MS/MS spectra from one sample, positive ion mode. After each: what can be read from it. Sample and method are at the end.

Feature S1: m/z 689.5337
m/z:113.0932; rel:10
m/z:135.1177; rel:11; annotation:C10H15+
m/z:147.1164; rel:12; annotation:C11H15+
m/z:161.1349; rel:10
m/z:163.1495; rel:10
m/z:167.1420; rel:10; annotation:C11H19O+
m/z:195.1383; rel:12; annotation:C12H19O2+
m/z:261.1873; rel:11
m/z:261.2223; rel:9
m/z:279.2307; rel:100; annotation:C18H31O2+
m/z:280.2338; rel:19
m/z:297.2414; rel:86; annotation:C18H33O3+
m/z:298.2443; rel:13
m/z:315.2520; rel:92; annotation:C18H35O4+
m/z:316.2566; rel:25
m/z:339.2679; rel:14; annotation:C24H35O+
m/z:357.2778; rel:67; annotation:C24H37O2+
m/z:358.2815; rel:19
Call: Tentative composition C42H73O7+. A better scan would help confirm this. (p = 0.67). Elutes at 633 s.

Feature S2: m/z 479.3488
m/z:137.0950; rel:8; annotation:C9H13O+
m/z:165.0908; rel:100; annotation:C10H13O2+
m/z:166.0934; rel:25
m/z:177.0955; rel:11
m/z:191.1083; rel:8
m/z:203.1078; rel:8
m/z:205.1204; rel:5; annotation:C11H18NaO2+
m/z:335.2543; rel:7; annotation:C19H36NaO3+
m/z:425.3381; rel:5; annotation:C27H46NaO2+ (loss of C3H2O)
m/z:427.3560; rel:26
m/z:428.3637; rel:17; annotation:C29H48O2+•
m/z:445.3647; rel:19
m/z:446.3671; rel:5
m/z:477.2962; rel:21
m/z:477.3939; rel:6
m/z:479.3534; rel:28; annotation:precursor
Call: Tentatively Oleanolic acid, CC1(C)CCC2(C(=O)O)CCC3(C)C(=CCC4C5(C)CCC(O)C(C)(C)C5CCC43C)C2C1 or a related isomer (C30H48O3, [M+Na]+). Likely class: Prenol lipids. Another ion of the same compound would help confirm this. (p = 0.60). Elutes at 535 s.

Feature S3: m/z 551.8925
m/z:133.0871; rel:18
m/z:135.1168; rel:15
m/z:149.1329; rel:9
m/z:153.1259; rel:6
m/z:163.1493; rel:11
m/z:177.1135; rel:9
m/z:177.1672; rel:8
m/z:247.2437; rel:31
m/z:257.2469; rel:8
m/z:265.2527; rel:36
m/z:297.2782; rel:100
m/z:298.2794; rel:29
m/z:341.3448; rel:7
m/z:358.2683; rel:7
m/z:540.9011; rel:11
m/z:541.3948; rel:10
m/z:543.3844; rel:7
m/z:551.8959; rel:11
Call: By mass alone: 149.1329 C11H17+, 135.1168 C10H15+. Elutes at 652 s.

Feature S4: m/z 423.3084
m/z:137.0992; rel:3
m/z:165.0894; rel:12; annotation:C8H14NaO2+
m/z:282.2860; rel:5
m/z:421.3452; rel:3
m/z:423.3088; rel:100; annotation:precursor
Call: Tentative composition C23H44NaO5+. Elutes at 642 s.

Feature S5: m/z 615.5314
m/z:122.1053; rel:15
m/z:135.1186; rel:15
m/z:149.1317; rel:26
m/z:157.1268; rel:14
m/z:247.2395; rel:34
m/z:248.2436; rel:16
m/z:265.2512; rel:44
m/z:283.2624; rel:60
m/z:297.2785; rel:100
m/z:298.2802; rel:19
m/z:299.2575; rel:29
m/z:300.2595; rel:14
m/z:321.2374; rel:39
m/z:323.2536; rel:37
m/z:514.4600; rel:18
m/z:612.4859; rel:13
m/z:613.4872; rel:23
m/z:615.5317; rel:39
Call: By mass alone: 149.1317 C11H17+. Elutes at 755 s.

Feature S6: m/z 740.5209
m/z:110.1001; rel:3
m/z:151.1414; rel:3
m/z:306.2784; rel:100; annotation:C20H36NO+
m/z:307.2828; rel:17
m/z:308.2924; rel:21
m/z:313.2771; rel:4
m/z:314.2765; rel:3
m/z:324.2924; rel:7
m/z:337.2721; rel:5; annotation:C21H37O3+
m/z:339.2846; rel:4
m/z:433.2308; rel:6
m/z:434.2379; rel:6
m/z:737.5015; rel:4
m/z:738.5010; rel:5
Call: Tentatively LNAPE 18:2/N-18:2, CCCCCC=CCC=CCCCCCCCC(=O)NCCOP(=O)(O)OCC(O)COC(=O)CCCCCCCC=CCC=CCCCCC or a related isomer (C41H74NO8P, [M+H]+). (p = 0.59). Elutes at 541 s.
Candidates for C41H74NO8P [M+H]+, with the chance of each: 0.59 LNAPE 18:2/N-18:2, CCCCCC=CCC=CCCCCCCCC(=O)NCCOP(=O)(O)OCC(O)COC(=O)CCCCCCCC=CCC=CCCCCC; 0.41 other

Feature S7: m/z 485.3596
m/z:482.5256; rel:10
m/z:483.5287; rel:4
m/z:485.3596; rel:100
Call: Ion formula C29H50NaO4+; adduct and structure open. Another ion of the same compound would help confirm this. Elutes at 684 s.

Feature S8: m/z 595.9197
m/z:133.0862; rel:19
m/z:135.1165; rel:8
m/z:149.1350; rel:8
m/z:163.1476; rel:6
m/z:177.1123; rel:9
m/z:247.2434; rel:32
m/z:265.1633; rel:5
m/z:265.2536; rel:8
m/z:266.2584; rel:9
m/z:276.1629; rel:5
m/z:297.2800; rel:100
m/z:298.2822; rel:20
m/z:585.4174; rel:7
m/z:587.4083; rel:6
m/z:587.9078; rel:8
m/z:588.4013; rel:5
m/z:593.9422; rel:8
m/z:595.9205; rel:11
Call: By mass alone: 163.1476 C12H19+, 135.1165 C10H15+, 133.0862 C6H13O3+. Elutes at 646 s.

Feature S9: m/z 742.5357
m/z:124.9998; rel:7; annotation:C2H6O4P+
m/z:184.0736; rel:30; annotation:C5H15NO4P+
m/z:273.3011; rel:9
m/z:306.2790; rel:100; annotation:C20H36NO+
m/z:307.2823; rel:18
m/z:308.2935; rel:49; annotation:C20H38NO+
m/z:309.2996; rel:10
m/z:324.2907; rel:8; annotation:C20H38NO2+
m/z:337.2814; rel:11
m/z:339.2854; rel:6
Call: Tentative composition C41H77NO8P+. Likely class: Glycerophospholipids. (p = 0.68). Elutes at 624 s.
Candidates for C41H76NO8P [M+H]+, with the chance of each: 0.30 LNAPE 18:1/N-18:2, CCCCCC=CCC=CCCCCCCCC(=O)NCCOP(=O)(O)OCC(O)COC(=O)CCCCCCCC=CCCCCCCCC; 0.70 other

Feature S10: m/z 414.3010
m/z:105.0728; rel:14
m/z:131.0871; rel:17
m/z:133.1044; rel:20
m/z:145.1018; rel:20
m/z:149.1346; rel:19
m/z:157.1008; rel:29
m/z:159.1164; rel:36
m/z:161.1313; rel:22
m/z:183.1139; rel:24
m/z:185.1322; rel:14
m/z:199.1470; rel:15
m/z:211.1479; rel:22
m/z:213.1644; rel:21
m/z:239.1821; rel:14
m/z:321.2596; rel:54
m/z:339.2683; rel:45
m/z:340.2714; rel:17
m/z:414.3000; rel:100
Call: Ion formula C26H40NO3+; adduct and structure open. A better scan would help confirm this. Elutes at 530 s.

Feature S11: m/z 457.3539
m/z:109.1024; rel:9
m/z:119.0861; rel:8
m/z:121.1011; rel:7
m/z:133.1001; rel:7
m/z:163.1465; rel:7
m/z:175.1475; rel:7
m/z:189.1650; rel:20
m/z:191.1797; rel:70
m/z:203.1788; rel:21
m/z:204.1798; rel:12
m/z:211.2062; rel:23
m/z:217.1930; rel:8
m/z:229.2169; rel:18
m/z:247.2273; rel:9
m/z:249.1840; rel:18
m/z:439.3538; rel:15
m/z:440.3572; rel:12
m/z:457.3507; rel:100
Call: By mass alone: 121.1011 C9H13+, 119.0861 C9H11+. Formula candidates: C26H49O6+ (score 0.41, explains 60%). Elutes at 534 s.

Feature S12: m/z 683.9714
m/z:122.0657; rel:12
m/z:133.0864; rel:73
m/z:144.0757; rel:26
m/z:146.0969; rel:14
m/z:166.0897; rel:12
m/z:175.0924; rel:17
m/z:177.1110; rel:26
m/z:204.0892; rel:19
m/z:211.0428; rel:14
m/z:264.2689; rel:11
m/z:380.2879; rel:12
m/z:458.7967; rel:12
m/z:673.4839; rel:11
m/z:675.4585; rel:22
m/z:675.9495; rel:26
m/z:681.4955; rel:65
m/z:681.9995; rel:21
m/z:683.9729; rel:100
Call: By mass alone: 146.0969 C10H12N+, 133.0864 C6H13O3+. Elutes at 637 s.

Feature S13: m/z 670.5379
m/z:147.1146; rel:6
m/z:158.0829; rel:7
m/z:201.1631; rel:8; annotation:C15H21+
m/z:215.1808; rel:9
m/z:217.1996; rel:6
m/z:229.1593; rel:10; annotation:C16H21O+
m/z:229.1956; rel:6; annotation:C17H25+
m/z:243.1721; rel:7
m/z:280.2616; rel:6
m/z:308.2586; rel:7; annotation:C19H34NO2+
m/z:321.2545; rel:9
m/z:339.2712; rel:7
m/z:340.2690; rel:6
m/z:414.2995; rel:100; annotation:C26H40NO3+
m/z:415.3058; rel:37
m/z:637.5163; rel:7
m/z:655.5249; rel:6
m/z:670.5298; rel:8
Call: Tentatively CCCCCCCCCCCCCCCC(=O)OC1CCC2(C)C(CCC3C2CC(O)C2(C)C(C(C)CCC(=O)NCC(=O)O)CCC32)C1 or a related isomer (C42H73NO6, [M+H-H2O]+). (p = 0.52). Elutes at 762 s.
Candidates for C42H73NO6 [M+H-H2O]+, with the chance of each: 0.52 CCCCCCCCCCCCCCCC(=O)OC1CCC2(C)C(CCC3C2CC(O)C2(C)C(C(C)CCC(=O)NCC(=O)O)CCC32)C1; 0.48 other

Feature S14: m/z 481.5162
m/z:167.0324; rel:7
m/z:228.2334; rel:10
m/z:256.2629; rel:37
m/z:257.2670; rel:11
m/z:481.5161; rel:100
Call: Tentatively N-hexadecylhexadecanamide, CCCCCCCCCCCCCCCCNC(=O)CCCCCCCCCCCCCCC or a related isomer (C32H65NO, [M+H]+). Likely class: Fatty Acyls. The selected precursor is its M+1 isotope peak. (p = 0.60). Elutes at 668 s.

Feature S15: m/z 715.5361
m/z:158.9693; rel:3
m/z:184.0747; rel:4
m/z:242.2801; rel:5
m/z:282.2791; rel:10; annotation:C18H36NO+
m/z:304.2689; rel:5
m/z:306.2792; rel:100; annotation:C20H36NO+
m/z:307.2813; rel:24
m/z:308.2949; rel:5; annotation:C20H38NO+
m/z:313.2742; rel:10
m/z:314.2719; rel:7
m/z:348.2836; rel:5
m/z:574.5130; rel:5
m/z:575.5212; rel:4
m/z:672.4949; rel:4; annotation:C35H72NNaO7P+ (loss of C2H5N)
m/z:673.4871; rel:3
m/z:715.5368; rel:15; annotation:precursor
Call: Probably PE-Cer 35:0;O3, C37H77N2O7P, as [M+Na]+. Another ion of the same compound would help confirm this. (p = 0.84). Elutes at 817 s.

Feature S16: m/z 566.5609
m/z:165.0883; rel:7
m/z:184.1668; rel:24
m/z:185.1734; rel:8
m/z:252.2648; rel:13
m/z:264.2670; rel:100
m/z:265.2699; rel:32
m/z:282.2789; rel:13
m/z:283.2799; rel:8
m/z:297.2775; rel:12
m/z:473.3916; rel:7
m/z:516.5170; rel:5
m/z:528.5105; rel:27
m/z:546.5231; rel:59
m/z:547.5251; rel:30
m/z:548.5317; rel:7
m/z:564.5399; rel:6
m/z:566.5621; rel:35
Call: Tentative composition C35H72N3O2+. A better scan would help confirm this. Some main peaks are unassigned, so the spectrum may be mixed. Elutes at 632 s.

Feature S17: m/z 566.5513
m/z:109.1015; rel:15; annotation:C8H13+
m/z:135.1149; rel:11
m/z:147.1160; rel:12; annotation:C11H15+
m/z:266.2847; rel:36; annotation:C18H36N+
m/z:267.2874; rel:15
m/z:282.2784; rel:13; annotation:C18H36NO+
m/z:284.2943; rel:77; annotation:C18H38NO+
m/z:285.2970; rel:16
m/z:302.3067; rel:14
m/z:308.2943; rel:17; annotation:C20H38NO+
m/z:310.3115; rel:11
m/z:326.3064; rel:13; annotation:C20H40NO2+
m/z:488.3570; rel:11
m/z:530.5218; rel:12
m/z:548.5392; rel:95; annotation:C36H70NO2+ (loss of H2O)
m/z:549.5445; rel:54
m/z:564.6084; rel:11
m/z:566.5521; rel:100; annotation:precursor
Call: A weak lead: Cer 36:1;O2, C36H71NO3, [M+H]+. (p = 0.54). Elutes at 734 s.

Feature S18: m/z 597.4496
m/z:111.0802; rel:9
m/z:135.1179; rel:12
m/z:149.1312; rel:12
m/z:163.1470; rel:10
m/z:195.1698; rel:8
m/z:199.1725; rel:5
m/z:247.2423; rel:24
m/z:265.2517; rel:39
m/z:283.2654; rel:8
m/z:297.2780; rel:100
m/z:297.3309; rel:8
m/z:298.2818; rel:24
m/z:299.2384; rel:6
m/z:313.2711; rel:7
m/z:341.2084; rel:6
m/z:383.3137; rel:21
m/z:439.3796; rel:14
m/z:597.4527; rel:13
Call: By mass alone: 111.0802 C7H11O+. Elutes at 724 s.

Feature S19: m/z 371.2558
m/z:109.1014; rel:13; annotation:C8H13+
m/z:119.0838; rel:11
m/z:121.1020; rel:10; annotation:C9H13+
m/z:123.1157; rel:16; annotation:C9H15+
m/z:133.1006; rel:9; annotation:C10H13+
m/z:135.1158; rel:7; annotation:C10H15+
m/z:147.1148; rel:12
m/z:165.1628; rel:7; annotation:C12H21+
m/z:175.1474; rel:8; annotation:C13H19+
m/z:179.1792; rel:12; annotation:C13H23+
m/z:245.2256; rel:57; annotation:C18H29+
m/z:246.2283; rel:13
m/z:263.2367; rel:100; annotation:C18H31O+
m/z:264.2391; rel:18
m/z:337.2725; rel:39
m/z:338.2762; rel:9
m/z:355.2841; rel:8
m/z:371.2547; rel:66; annotation:precursor
Call: Tentative composition C22H36NaO3+. (p = 0.54). Elutes at 526 s.

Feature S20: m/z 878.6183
m/z:121.1008; rel:11; annotation:C9H13+
m/z:256.2583; rel:4
m/z:264.2690; rel:18; annotation:C18H34N+
m/z:272.2567; rel:18
m/z:273.2604; rel:6
m/z:282.2776; rel:28
m/z:283.2805; rel:5
m/z:518.4844; rel:7
m/z:536.5032; rel:65; annotation:C34H66NO3+
m/z:537.5059; rel:29
m/z:538.5080; rel:4
m/z:553.1832; rel:4
m/z:554.5140; rel:100; annotation:C34H68NO4+
m/z:555.5176; rel:35
m/z:555.5935; rel:4
m/z:556.5243; rel:11
m/z:718.5615; rel:4; annotation:C43H76NO7+
m/z:878.6267; rel:6; annotation:precursor
Call: A weak lead: Hex2Cer 34:1;O3, C46H87NO14, [M+H]+. (p = 0.74). Elutes at 664 s.

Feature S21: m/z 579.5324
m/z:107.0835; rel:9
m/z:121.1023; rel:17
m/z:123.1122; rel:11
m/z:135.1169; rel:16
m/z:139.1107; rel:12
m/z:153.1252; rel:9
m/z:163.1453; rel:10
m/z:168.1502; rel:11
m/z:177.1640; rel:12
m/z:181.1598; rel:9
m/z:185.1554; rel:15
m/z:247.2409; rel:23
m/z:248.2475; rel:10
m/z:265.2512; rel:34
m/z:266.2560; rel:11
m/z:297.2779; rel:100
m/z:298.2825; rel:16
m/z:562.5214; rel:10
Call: By mass alone: 135.1169 C10H15+. Elutes at 721 s.

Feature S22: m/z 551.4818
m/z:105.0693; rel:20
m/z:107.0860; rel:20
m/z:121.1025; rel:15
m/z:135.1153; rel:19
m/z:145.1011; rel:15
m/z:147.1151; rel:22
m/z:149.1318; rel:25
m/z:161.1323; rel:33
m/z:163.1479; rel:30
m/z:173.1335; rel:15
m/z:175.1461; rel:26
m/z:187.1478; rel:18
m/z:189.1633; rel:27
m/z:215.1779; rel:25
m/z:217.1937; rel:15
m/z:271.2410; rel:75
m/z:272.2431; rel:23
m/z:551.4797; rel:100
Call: By mass alone: 163.1479 C12H19+, 161.1323 C12H17+, 149.1318 C11H17+, 145.1011 C11H13+, 107.0860 C8H11+, 105.0693 C8H9+. Elutes at 808 s.

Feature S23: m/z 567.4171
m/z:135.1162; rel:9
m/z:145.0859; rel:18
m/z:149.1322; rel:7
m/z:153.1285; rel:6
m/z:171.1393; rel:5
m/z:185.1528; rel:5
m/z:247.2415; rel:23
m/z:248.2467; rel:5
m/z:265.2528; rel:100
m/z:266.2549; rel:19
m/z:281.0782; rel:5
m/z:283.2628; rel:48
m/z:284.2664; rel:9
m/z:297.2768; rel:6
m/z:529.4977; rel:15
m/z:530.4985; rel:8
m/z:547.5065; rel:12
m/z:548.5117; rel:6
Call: By mass alone: 149.1322 C11H17+, 145.0859 C7H13O3+, 135.1162 C10H15+. Formula candidates: C35H55N2O4+ (score 0.17, explains 52%). Elutes at 607 s.

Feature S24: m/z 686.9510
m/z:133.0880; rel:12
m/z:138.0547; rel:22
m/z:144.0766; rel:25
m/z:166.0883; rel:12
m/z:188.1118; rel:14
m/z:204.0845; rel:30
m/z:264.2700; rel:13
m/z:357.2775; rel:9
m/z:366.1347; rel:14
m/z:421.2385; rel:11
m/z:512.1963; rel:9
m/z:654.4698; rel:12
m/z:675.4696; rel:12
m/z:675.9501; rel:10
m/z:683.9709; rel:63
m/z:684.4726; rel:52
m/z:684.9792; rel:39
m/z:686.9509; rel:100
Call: By mass alone: 144.0766 C5H10N3O2+, 138.0547 C7H8NO2+. Elutes at 637 s.

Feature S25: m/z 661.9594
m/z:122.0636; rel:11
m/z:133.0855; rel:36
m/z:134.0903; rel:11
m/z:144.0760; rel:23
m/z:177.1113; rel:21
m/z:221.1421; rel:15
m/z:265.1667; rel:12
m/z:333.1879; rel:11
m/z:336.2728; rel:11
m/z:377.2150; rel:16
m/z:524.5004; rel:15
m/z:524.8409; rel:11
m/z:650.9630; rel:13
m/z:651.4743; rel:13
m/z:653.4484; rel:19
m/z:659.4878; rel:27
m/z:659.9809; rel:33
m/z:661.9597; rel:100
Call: By mass alone: 144.0760 C5H10N3O2+. Elutes at 640 s.

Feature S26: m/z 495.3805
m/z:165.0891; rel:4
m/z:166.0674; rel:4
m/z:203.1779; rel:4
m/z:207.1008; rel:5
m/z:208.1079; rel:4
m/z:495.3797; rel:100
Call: Ion formula C31H52NaO3+; adduct and structure open. Another ion of the same compound would help confirm this. Elutes at 582 s.

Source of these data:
Sample origin: Homo sapiens
MS platform: maXis
Study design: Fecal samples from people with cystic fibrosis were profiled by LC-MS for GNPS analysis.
Material: feces
Clinical group: cystic fibrosis
Study: CF Fecal study
